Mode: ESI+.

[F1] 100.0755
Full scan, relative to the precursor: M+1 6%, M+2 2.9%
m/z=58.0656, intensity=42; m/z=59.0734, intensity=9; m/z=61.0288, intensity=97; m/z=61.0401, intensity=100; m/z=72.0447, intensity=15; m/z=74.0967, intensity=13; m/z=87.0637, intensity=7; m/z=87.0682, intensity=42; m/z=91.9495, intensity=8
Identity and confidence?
The ion is C5H10NO+. Some main peaks are unassigned, so the spectrum may be mixed. Retention time: 1453 s. CE 53.

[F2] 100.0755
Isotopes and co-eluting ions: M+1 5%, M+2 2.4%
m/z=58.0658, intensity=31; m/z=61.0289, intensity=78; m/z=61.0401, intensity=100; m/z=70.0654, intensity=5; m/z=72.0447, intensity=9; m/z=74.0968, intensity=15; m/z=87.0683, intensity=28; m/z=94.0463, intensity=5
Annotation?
The ion is C5H10NO+. Some main peaks are unassigned, so the spectrum may be mixed. Retention time: 1460 s. CE 53.

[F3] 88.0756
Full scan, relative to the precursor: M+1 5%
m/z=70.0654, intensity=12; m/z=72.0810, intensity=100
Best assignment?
Ion C4H10NO+, likely [M+H]+ of C4H9NO; structure open. Retention time: 1466 s. CE 53.

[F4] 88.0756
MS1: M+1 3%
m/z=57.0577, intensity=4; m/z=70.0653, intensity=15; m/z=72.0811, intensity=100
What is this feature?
Ion C4H10NO+, likely [M+H]+ of C4H9NO; structure open. Retention time: 1472 s. CE 53.

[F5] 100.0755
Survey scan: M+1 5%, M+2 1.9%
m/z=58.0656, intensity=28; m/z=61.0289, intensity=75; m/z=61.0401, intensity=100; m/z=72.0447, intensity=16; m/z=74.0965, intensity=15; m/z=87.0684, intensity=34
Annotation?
The ion is C5H10NO+. Some main peaks are unassigned, so the spectrum may be mixed. Retention time: 1476 s. CE 53.

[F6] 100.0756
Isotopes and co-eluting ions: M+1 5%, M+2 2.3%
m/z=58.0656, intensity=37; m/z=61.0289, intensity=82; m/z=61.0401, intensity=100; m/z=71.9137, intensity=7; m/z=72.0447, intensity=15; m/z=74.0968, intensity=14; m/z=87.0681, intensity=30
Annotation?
The ion is C5H10NO+. Some main peaks are unassigned, so the spectrum may be mixed. Retention time: 1483 s. CE 53.

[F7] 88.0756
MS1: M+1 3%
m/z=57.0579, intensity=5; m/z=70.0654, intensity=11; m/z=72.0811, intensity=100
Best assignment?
Ion C4H10NO+, likely [M+H]+ of C4H9NO; structure open. Retention time: 1489 s. CE 53.

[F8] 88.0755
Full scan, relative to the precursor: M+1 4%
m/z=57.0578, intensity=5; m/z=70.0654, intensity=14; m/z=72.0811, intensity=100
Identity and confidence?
Ion C4H10NO+, likely [M+H]+ of C4H9NO; structure open. Retention time: 1496 s. CE 53.

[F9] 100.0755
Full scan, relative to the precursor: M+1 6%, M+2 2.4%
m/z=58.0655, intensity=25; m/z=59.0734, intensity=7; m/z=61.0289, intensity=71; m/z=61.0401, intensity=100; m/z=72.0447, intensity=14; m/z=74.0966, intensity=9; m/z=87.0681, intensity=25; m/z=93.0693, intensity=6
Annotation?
The ion is C5H10NO+. Some main peaks are unassigned, so the spectrum may be mixed. Retention time: 1499 s. CE 53.

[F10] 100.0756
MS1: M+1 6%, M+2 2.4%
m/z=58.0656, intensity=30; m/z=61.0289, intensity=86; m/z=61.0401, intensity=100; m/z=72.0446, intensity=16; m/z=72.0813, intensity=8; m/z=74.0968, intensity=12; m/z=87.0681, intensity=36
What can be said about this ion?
The ion is C5H10NO+. Some main peaks are unassigned, so the spectrum may be mixed. Retention time: 1506 s. CE 53.

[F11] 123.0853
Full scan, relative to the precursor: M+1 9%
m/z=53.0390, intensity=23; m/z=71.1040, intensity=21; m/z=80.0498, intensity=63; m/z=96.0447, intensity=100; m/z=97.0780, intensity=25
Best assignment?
No confident match or formula. Retention time: 1509 s. CE 53.

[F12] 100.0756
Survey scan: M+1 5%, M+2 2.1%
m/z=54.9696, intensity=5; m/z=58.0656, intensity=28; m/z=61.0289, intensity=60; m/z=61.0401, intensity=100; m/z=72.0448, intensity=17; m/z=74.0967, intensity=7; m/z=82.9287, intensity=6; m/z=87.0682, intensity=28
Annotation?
The ion is C5H10NO+. Some main peaks are unassigned, so the spectrum may be mixed. Retention time: 1523 s. CE 53.

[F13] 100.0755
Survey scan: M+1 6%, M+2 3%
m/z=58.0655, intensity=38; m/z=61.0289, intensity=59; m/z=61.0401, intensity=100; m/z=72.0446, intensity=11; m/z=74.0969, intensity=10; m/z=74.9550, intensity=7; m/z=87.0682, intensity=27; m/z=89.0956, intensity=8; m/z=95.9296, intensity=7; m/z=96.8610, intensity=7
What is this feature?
The ion is C5H10NO+. This scan alone may not settle the call. Some main peaks are unassigned, so the spectrum may be mixed. Retention time: 1529 s. CE 53.

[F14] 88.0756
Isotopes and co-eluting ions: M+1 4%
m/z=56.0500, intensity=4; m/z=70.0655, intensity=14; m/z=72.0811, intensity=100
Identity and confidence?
Ion C4H10NO+, likely [M+H]+ of C4H9NO; structure open. Retention time: 1536 s. CE 53.

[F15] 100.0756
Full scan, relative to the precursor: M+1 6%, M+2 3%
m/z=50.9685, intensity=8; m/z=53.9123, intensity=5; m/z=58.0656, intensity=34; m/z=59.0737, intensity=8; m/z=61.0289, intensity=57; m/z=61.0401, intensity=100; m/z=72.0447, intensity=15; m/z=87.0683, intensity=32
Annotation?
The ion is C5H10NO+. Some main peaks are unassigned, so the spectrum may be mixed. Retention time: 1546 s. CE 53.

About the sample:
Organism: Rattus norvegicus
Acquired on: Thermo Q Exactive Orbitrap
Material: serum
Time: 3 weeks treatment
Health: control (group housed)
Treatment: vehicle (saline)
Run details: group: Control; chromatography: HILIC; SeQuant ZIC-HILIC (150 x 2.1mm,5um)
Study: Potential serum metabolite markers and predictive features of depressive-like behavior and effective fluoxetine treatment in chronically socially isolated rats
